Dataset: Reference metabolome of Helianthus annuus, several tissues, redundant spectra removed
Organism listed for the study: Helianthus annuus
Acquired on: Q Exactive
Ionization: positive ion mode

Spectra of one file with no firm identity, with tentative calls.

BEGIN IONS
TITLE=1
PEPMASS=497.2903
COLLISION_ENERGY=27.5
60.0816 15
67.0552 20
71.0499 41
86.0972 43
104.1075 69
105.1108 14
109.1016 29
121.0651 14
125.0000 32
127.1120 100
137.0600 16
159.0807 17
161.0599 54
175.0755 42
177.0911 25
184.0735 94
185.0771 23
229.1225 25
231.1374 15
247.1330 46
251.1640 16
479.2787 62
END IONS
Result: Fragments with one fitting formula: 127.1120 C8H15O+, 121.0651 C8H9O+, 109.1016 C8H13+, 104.1075 C5H14NO+, 86.0972 C5H12N+. Possible markers: 104.1075 (choline). No formula scored well. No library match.

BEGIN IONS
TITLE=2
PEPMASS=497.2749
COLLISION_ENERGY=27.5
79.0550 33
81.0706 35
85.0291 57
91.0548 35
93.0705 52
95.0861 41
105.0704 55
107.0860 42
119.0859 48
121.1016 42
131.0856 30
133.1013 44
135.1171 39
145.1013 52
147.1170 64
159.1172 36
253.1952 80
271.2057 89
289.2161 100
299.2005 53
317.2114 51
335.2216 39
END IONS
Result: Ion C26H41O9+, likely [M+H]+ of C26H40O9; structure open. Class: Prenol lipids.
Assigned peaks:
335.2216: C20H31O4+ (C6H10O5 lost)
317.2114: C20H29O3+ (C6H12O6 lost)
299.2005: C20H27O2+ (C6H14O7 lost)
289.2161: C19H29O2+
271.2057: C19H27O+
253.1952: C19H25+
159.1172: C12H15+
147.1170: C11H15+
145.1013: C11H13+
135.1171: C10H15+
133.1013: C10H13+
131.0856: C10H11+
121.1016: C9H13+
119.0859: C9H11+
107.0860: C8H11+
105.0704: C8H9+
95.0861: C7H11+
93.0705: C7H9+
91.0548: C7H7+
85.0291: C4H5O2+
81.0706: C6H9+
79.0550: C6H7+

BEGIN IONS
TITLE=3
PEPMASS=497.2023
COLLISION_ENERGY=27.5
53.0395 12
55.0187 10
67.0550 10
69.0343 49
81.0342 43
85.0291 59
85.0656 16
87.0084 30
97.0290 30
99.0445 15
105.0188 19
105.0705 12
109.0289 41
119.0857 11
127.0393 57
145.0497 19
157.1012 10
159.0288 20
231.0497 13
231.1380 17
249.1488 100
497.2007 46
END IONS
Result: Ion C24H33O11+, likely [M+H]+ of C24H32O11; structure open.
Assigned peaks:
497.2007: C24H33O11+ (precursor)
249.1488: C15H21O3+
231.1380: C15H19O2+
231.0497: C9H11O7+
159.0288: C6H7O5+
157.1012: C12H13+
145.0497: C6H9O4+
127.0393: C6H7O3+
119.0857: C9H11+
109.0289: C6H5O2+
105.0705: C8H9+
105.0188: C3H5O4+
99.0445: C5H7O2+
97.0290: C5H5O2+
87.0084: C3H3O3+
85.0656: C5H9O+
85.0291: C4H5O2+
81.0342: C5H5O+
69.0343: C4H5O+
67.0550: C5H7+
55.0187: C3H3O+
53.0395: C4H5+

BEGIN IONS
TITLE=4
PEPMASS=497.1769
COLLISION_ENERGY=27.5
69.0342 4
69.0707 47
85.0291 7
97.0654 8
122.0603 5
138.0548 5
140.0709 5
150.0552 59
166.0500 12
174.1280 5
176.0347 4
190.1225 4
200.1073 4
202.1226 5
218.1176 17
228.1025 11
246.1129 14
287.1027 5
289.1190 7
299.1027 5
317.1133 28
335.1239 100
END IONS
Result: Ion C22H29N2O11+, likely [M+H]+ of C22H28N2O11; structure open.
Assigned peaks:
335.1239: C16H19N2O6+ (C6H10O5 lost)
317.1133: C16H17N2O5+ (C6H12O6 lost)
299.1027: C16H15N2O4+ (C6H14O7 lost)
289.1190: C15H17N2O4+
287.1027: C15H15N2O4+
246.1129: C14H16NO3+
228.1025: C14H14NO2+
218.1176: C13H16NO2+
202.1226: C13H16NO+
190.1225: C12H16NO+
176.0347: C9H6NO3+
174.1280: C12H16N+
166.0500: C8H8NO3+
150.0552: C8H8NO2+
140.0709: C7H10NO2+
138.0548: C7H8NO2+
122.0603: C7H8NO+
97.0654: C6H9O+
85.0291: C4H5O2+
69.0707: C5H9+

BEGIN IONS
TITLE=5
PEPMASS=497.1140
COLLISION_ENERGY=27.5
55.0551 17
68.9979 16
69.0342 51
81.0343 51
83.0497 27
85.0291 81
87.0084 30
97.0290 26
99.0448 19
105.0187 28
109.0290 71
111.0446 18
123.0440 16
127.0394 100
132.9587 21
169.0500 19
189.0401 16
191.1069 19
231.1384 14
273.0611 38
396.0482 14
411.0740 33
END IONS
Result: Tentative composition C18H25O16+.
Assigned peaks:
273.0611: C11H13O8+
191.1069: C12H15O2+
189.0401: C7H9O6+
169.0500: C8H9O4+
127.0394: C6H7O3+
123.0440: C7H7O2+
111.0446: C6H7O2+
109.0290: C6H5O2+
105.0187: C3H5O4+
99.0448: C5H7O2+
97.0290: C5H5O2+
87.0084: C3H3O3+
85.0291: C4H5O2+
83.0497: C5H7O+
81.0343: C5H5O+
69.0342: C4H5O+
68.9979: C3HO2+
55.0551: C4H7+

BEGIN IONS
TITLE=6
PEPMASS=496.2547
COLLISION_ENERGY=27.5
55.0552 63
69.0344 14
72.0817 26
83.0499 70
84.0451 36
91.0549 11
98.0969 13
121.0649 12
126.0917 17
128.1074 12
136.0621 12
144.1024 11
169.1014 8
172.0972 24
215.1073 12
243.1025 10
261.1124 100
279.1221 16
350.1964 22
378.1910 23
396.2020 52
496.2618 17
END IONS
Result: Tentative composition C25H38NO9+.
Assigned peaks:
396.2020: C20H30NO7+ (C5H8O2 lost)
350.1964: C19H28NO5+ (C6H10O4 lost)
261.1124: C15H17O4+
243.1025: C15H15O3+
215.1073: C14H15O2+
172.0972: C8H14NO3+
169.1014: C13H13+
121.0649: C8H9O+
91.0549: C7H7+
83.0499: C5H7O+
69.0344: C4H5O+
55.0552: C4H7+

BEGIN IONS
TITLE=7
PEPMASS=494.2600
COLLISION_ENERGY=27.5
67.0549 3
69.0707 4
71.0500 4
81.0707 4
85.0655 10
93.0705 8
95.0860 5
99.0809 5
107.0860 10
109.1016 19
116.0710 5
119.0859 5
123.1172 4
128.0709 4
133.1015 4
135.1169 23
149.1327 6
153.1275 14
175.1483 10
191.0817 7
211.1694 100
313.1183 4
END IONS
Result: Ion C22H40NO11+, likely [M+NH4]+ of C22H36O11; structure open.
Assigned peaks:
211.1694: C13H23O2+
175.1483: C13H19+
153.1275: C10H17O+
149.1327: C11H17+
135.1169: C10H15+
119.0859: C9H11+
109.1016: C8H13+
107.0860: C8H11+
99.0809: C6H11O+
95.0860: C7H11+
93.0705: C7H9+
85.0655: C5H9O+
81.0707: C6H9+

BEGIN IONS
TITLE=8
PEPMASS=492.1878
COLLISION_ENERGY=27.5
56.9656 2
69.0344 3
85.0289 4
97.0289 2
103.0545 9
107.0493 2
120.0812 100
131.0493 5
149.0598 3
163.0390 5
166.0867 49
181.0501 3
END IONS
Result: Fragments with one fitting formula: 120.0812 C8H10N+, 103.0545 C8H7+. Possible markers: 120.0812 (phenylalanine immonium). Candidate ion formulas, none certain: C24H30NO10+ (88% of fragment height). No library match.

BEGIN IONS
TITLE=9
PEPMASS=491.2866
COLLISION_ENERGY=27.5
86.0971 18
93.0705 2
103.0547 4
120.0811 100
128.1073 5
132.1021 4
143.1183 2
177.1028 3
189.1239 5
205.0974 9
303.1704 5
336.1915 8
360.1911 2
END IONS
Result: Tentative composition C25H39N4O6+.
Assigned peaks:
303.1704: C17H23N2O3+ (C8H16N2O3 lost)
205.0974: C11H13N2O2+
189.1239: C8H17N2O3+
132.1021: C6H14NO2+
128.1073: C7H14NO+
120.0811: C8H10N+
86.0971: C5H12N+

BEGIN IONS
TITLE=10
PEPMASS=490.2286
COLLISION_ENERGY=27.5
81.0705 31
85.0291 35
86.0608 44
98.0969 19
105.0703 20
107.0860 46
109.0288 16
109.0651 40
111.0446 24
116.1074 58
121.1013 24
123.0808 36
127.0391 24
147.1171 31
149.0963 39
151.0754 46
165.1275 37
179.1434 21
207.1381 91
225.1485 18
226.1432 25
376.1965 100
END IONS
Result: Tentative composition C22H36NO11+. This spectrum alone may not be enough to confirm it.
Assigned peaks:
225.1485: C13H21O3+
207.1381: C13H19O2+
179.1434: C12H19O+
165.1275: C11H17O+
151.0754: C9H11O2+
149.0963: C10H13O+
147.1171: C11H15+
127.0391: C6H7O3+
123.0808: C8H11O+
121.1013: C9H13+
111.0446: C6H7O2+
109.0651: C7H9O+
109.0288: C6H5O2+
107.0860: C8H11+
105.0703: C8H9+
85.0291: C4H5O2+
81.0705: C6H9+

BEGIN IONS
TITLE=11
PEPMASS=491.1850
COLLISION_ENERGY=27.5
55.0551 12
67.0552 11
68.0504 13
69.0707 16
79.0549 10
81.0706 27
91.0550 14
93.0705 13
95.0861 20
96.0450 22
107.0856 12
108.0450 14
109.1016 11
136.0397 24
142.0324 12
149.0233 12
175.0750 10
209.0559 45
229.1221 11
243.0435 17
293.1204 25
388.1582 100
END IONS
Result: Fragments with one fitting formula: 149.0233 C8H5O3+, 109.1016 C8H13+, 108.0450 C6H6NO+, 107.0856 C8H11+, 96.0450 C5H6NO+, 95.0861 C7H11+, 93.0705 C7H9+, 91.0550 C7H7+, 81.0706 C6H9+, 79.0549 C6H7+. Candidate ion formulas, none certain: C24H31N2O7S+ (80% of fragment height). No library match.

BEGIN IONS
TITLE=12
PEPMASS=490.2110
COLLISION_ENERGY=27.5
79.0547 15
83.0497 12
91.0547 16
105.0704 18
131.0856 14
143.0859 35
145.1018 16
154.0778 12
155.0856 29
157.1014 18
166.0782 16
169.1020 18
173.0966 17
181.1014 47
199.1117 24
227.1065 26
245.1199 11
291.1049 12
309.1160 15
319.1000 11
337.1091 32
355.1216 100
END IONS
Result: Fragments with one fitting formula: 169.1020 C13H13+, 157.1014 C12H13+, 155.0856 C12H11+, 145.1018 C11H13+, 143.0859 C11H11+, 131.0856 C10H11+, 105.0704 C8H9+, 91.0547 C7H7+, 83.0497 C5H7O+, 79.0547 C6H7+. Possible markers: 91.0547 (benzyl or tropylium). No formula scored well. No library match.

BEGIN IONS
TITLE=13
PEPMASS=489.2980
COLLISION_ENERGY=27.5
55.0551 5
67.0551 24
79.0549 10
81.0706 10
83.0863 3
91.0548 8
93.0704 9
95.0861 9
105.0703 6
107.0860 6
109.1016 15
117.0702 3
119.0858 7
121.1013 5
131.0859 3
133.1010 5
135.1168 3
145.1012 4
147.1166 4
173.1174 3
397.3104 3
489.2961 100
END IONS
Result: Fragments with one fitting formula: 173.1174 C9H17O3+, 145.1012 C11H13+, 135.1168 C10H15+, 131.0859 C10H11+, 121.1013 C9H13+, 119.0858 C9H11+, 117.0702 C9H9+, 109.1016 C8H13+, 107.0860 C8H11+, 105.0703 C8H9+, 95.0861 C7H11+, 93.0704 C7H9+, 91.0548 C7H7+, 81.0706 C6H9+, 79.0549 C6H7+. Possible markers: 91.0548 (benzyl or tropylium). No formula scored well. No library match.

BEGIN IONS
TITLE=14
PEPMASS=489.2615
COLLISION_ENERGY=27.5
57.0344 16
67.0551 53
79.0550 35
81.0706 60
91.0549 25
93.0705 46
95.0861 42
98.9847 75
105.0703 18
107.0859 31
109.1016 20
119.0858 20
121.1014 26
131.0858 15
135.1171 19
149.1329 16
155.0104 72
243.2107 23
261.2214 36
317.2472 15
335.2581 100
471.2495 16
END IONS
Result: Tentative composition C24H42O8P+.
Assigned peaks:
335.2581: C21H35O3+ (C3H7O5P lost)
261.2214: C18H29O+
243.2107: C18H27+
155.0104: C3H8O5P+
149.1329: C11H17+
135.1171: C10H15+
131.0858: C10H11+
121.1014: C9H13+
119.0858: C9H11+
109.1016: C8H13+
107.0859: C8H11+
105.0703: C8H9+
98.9847: H4O4P+
95.0861: C7H11+
93.0705: C7H9+
91.0549: C7H7+
81.0706: C6H9+
79.0550: C6H7+
67.0551: C5H7+
57.0344: C3H5O+

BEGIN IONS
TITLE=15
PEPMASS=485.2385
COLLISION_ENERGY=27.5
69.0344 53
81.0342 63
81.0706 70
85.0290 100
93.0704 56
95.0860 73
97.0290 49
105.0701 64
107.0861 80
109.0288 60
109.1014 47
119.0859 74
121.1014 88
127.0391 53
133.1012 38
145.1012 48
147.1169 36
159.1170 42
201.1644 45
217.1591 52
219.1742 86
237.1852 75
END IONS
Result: Ion C24H37O10+, likely [M+H]+ of C24H36O10; structure open.
Assigned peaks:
237.1852: C15H25O2+
219.1742: C15H23O+
217.1591: C15H21O+
201.1644: C15H21+
159.1170: C12H15+
147.1169: C11H15+
145.1012: C11H13+
133.1012: C10H13+
127.0391: C6H7O3+
121.1014: C9H13+
119.0859: C9H11+
109.1014: C8H13+
109.0288: C6H5O2+
107.0861: C8H11+
105.0701: C8H9+
97.0290: C5H5O2+
95.0860: C7H11+
93.0704: C7H9+
85.0290: C4H5O2+
81.0706: C6H9+
81.0342: C5H5O+
69.0344: C4H5O+

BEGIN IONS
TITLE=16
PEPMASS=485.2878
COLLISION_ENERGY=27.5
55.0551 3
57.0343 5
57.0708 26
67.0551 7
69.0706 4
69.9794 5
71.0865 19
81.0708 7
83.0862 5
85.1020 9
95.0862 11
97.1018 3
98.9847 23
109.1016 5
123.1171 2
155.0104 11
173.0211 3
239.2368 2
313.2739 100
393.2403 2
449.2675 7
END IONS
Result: Tentatively the lipid LPG 16:0 (C22H45O9P, [M+H]+).
Assigned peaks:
449.2675: C22H42O7P+ (2 H2O lost)
313.2739: C19H37O3+ (C3H9O6P lost)
155.0104: C3H8O5P+
109.1016: C8H13+
98.9847: H4O4P+
95.0862: C7H11+
85.1020: C6H13+
83.0862: C6H11+
81.0708: C6H9+
71.0865: C5H11+
69.0706: C5H9+
67.0551: C5H7+
57.0708: C4H9+
57.0343: C3H5O+

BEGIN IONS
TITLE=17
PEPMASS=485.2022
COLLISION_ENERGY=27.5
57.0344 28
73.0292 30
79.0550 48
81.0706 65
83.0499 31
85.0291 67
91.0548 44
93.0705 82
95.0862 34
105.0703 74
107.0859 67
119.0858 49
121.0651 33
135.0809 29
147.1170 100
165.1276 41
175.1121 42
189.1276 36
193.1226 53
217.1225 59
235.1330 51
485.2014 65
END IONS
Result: Tentative composition C23H33O11+.
Assigned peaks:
485.2014: C23H33O11+ (precursor)
235.1330: C14H19O3+
217.1225: C14H17O2+
193.1226: C12H17O2+
189.1276: C13H17O+
175.1121: C12H15O+
165.1276: C11H17O+
147.1170: C11H15+
135.0809: C9H11O+
121.0651: C8H9O+
119.0858: C9H11+
107.0859: C8H11+
105.0703: C8H9+
95.0862: C7H11+
93.0705: C7H9+
91.0548: C7H7+
85.0291: C4H5O2+
83.0499: C5H7O+
81.0706: C6H9+
79.0550: C6H7+
73.0292: C3H5O2+
57.0344: C3H5O+

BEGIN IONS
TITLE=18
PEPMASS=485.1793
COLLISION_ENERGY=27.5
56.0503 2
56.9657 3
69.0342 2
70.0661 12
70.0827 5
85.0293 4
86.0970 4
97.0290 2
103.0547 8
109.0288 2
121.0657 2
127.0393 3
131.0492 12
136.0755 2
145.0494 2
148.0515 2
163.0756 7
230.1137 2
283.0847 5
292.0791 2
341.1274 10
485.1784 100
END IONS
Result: Fragments with one fitting formula: 131.0492 C9H7O+, 127.0393 C6H7O3+, 121.0657 C8H9O+, 109.0288 C6H5O2+, 103.0547 C8H7+, 97.0290 C5H5O2+, 86.0970 C5H12N+, 69.0342 C4H5O+. Possible markers: 86.0970 (leucine or isoleucine immonium). No formula scored well. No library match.

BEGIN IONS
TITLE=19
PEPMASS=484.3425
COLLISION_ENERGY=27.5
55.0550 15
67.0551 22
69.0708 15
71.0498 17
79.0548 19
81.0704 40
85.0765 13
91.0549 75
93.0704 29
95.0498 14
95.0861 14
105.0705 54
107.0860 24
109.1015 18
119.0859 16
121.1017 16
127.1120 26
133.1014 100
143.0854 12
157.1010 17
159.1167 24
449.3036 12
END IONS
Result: Tentative composition C30H46NO4+.
Assigned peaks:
159.1167: C12H15+
157.1010: C12H13+
143.0854: C11H11+
133.1014: C10H13+
127.1120: C8H15O+
121.1017: C9H13+
119.0859: C9H11+
109.1015: C8H13+
107.0860: C8H11+
105.0705: C8H9+
95.0861: C7H11+
95.0498: C6H7O+
93.0704: C7H9+
91.0549: C7H7+
81.0704: C6H9+
79.0548: C6H7+
71.0498: C4H7O+
69.0708: C5H9+
67.0551: C5H7+
55.0550: C4H7+

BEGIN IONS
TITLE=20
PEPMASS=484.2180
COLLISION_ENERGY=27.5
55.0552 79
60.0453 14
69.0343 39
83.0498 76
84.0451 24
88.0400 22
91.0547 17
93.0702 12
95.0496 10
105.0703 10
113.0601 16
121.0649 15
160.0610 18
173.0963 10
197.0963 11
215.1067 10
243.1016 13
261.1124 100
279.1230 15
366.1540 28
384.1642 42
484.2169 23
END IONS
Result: Tentative composition C23H34NO10+.
Assigned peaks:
484.2169: C23H34NO10+ (precursor)
279.1230: C15H19O5+
261.1124: C15H17O4+
243.1016: C15H15O3+
215.1067: C14H15O2+
197.0963: C14H13O+
173.0963: C12H13O+
160.0610: C6H10NO4+
121.0649: C8H9O+
113.0601: C6H9O2+
105.0703: C8H9+
95.0496: C6H7O+
93.0702: C7H9+
91.0547: C7H7+
83.0498: C5H7O+
69.0343: C4H5O+
55.0552: C4H7+

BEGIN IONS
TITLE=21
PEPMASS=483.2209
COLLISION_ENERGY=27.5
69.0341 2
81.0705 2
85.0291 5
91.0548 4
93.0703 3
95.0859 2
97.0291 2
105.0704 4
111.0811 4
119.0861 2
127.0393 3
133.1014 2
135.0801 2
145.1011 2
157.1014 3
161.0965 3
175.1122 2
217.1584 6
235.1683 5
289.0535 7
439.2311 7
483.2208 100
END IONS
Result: Neutral losses: CO2 to 439.2311. Fragments with one fitting formula: 157.1014 C12H13+, 145.1011 C11H13+, 133.1014 C10H13+, 127.0393 C6H7O3+, 119.0861 C9H11+, 111.0811 C7H11O+, 105.0704 C8H9+, 97.0291 C5H5O2+, 95.0859 C7H11+, 93.0703 C7H9+, 91.0548 C7H7+, 85.0291 C4H5O2+, 81.0705 C6H9+, 69.0341 C4H5O+. Possible markers: 91.0548 (benzyl or tropylium). No formula scored well. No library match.

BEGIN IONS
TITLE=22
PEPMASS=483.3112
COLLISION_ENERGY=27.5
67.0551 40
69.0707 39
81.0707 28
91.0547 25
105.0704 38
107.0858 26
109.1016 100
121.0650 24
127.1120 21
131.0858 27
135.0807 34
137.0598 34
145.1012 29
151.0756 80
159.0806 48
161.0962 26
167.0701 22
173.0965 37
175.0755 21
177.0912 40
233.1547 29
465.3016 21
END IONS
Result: Tentative composition C30H43O5+. This spectrum alone may not be enough to confirm it.
Assigned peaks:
465.3016: C30H41O4+ (H2O lost)
233.1547: C15H21O2+
177.0912: C11H13O2+
175.0755: C11H11O2+
173.0965: C12H13O+
167.0701: C9H11O3+
161.0962: C11H13O+
159.0806: C11H11O+
151.0756: C9H11O2+
145.1012: C11H13+
137.0598: C8H9O2+
135.0807: C9H11O+
131.0858: C10H11+
127.1120: C8H15O+
121.0650: C8H9O+
109.1016: C8H13+
107.0858: C8H11+
105.0704: C8H9+
91.0547: C7H7+
81.0707: C6H9+
69.0707: C5H9+
67.0551: C5H7+
